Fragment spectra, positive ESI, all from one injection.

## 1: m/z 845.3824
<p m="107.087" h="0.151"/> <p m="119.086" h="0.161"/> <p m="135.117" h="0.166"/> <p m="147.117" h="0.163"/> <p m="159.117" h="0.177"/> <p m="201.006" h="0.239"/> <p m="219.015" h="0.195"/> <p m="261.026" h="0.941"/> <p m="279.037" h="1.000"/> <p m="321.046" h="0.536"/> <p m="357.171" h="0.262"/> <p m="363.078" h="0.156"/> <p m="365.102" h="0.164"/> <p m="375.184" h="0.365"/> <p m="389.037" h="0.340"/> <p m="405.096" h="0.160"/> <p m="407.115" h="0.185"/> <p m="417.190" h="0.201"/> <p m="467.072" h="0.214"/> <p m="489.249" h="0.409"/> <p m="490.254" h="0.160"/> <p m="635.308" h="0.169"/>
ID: Small ions: 159.117 C12H15+, 147.117 C11H15+, 135.117 C10H15+, 119.086 C9H11+. It comes off at 4.4 min.

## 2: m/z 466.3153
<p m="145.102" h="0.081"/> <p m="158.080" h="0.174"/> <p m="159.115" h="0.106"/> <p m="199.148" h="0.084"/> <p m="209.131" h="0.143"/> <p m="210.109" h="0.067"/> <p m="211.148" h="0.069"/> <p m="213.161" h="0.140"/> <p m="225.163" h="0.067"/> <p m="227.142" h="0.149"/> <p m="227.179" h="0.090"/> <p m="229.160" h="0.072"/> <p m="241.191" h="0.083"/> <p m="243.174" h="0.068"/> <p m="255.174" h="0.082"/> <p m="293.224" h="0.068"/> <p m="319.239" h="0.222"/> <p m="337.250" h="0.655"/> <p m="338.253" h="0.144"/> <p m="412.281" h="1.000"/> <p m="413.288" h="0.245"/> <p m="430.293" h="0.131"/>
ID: Composition C26H44NO6+; not identified further. A better scan would help confirm this. It comes off at 4.2 min.

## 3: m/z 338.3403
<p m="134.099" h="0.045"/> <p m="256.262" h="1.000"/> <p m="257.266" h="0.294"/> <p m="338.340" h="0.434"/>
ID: Best ion formula, uncertain: C22H44NO+. A better scan would help confirm this. It comes off at 8.4 min.

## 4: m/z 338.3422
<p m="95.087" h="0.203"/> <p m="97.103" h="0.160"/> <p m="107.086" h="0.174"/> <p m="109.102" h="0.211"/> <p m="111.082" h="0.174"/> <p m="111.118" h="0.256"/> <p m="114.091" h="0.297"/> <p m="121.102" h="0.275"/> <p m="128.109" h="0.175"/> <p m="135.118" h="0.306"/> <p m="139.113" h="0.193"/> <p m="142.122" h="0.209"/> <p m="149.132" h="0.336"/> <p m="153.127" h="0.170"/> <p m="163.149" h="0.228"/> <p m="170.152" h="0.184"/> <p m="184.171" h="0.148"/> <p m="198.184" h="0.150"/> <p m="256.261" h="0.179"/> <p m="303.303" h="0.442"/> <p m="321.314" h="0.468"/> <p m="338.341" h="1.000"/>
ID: Best ion formula, uncertain: C22H44NO+. A better scan would help confirm this. It comes off at 8.6 min.

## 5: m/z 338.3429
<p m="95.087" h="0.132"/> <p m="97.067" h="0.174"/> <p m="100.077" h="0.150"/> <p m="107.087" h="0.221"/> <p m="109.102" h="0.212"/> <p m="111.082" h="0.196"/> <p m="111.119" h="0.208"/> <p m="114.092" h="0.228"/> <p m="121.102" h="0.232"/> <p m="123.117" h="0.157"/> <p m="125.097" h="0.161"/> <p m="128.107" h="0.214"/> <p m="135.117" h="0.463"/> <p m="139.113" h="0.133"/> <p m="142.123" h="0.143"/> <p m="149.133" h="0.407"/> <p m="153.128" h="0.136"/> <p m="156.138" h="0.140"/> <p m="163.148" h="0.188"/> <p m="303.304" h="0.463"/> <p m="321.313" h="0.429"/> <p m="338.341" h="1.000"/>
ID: Small ions: 156.138 C9H18NO+, 153.128 C10H17O+, 142.123 C8H16NO+, 135.117 C10H15+, 128.107 C7H14NO+, 125.097 C8H13O+, 123.117 C9H15+, 121.102 C9H13+. It comes off at 8.6 min.

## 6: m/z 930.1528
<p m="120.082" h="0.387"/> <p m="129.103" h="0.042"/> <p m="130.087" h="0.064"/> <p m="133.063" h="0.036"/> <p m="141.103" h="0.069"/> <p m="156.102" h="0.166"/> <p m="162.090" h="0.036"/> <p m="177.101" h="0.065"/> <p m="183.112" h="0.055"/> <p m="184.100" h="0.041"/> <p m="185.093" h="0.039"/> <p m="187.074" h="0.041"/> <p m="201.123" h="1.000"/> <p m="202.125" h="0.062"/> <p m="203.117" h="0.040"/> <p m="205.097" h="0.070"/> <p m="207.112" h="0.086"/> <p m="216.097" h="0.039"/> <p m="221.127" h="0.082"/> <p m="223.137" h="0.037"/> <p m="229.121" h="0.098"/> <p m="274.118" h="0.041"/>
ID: Small ions: 156.102 C8H14NO2+, 141.103 C7H13N2O+. It comes off at 4.0 min.

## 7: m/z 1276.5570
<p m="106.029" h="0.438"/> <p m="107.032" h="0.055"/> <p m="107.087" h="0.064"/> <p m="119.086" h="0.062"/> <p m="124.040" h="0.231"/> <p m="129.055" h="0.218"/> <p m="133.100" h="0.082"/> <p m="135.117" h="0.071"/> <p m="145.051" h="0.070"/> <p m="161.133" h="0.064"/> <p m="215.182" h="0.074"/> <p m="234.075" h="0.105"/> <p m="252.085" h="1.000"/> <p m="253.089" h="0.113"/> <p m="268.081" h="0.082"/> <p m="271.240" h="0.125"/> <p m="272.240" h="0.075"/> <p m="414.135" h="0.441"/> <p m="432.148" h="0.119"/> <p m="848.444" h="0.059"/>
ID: Small ions: 161.133 C12H17+, 145.051 C7H5N4+, 135.117 C10H15+, 129.055 C6H9O3+, 124.040 C6H6NO2+. It comes off at 4.1 min.

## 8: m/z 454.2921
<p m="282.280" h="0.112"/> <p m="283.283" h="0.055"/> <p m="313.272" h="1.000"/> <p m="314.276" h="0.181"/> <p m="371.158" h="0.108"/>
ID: Composition C21H45NO7P+; not identified further. It comes off at 5.7 min.

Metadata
Organism or sample type: Capsicum annuum
Instrument: maXis
Preparation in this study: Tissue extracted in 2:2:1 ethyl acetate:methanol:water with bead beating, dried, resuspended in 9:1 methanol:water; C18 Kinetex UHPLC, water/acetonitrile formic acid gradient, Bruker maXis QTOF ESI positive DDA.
Method: maXis QTOF, C18, positive mode
Material: flower
Study: 3D Nightshade MaXis
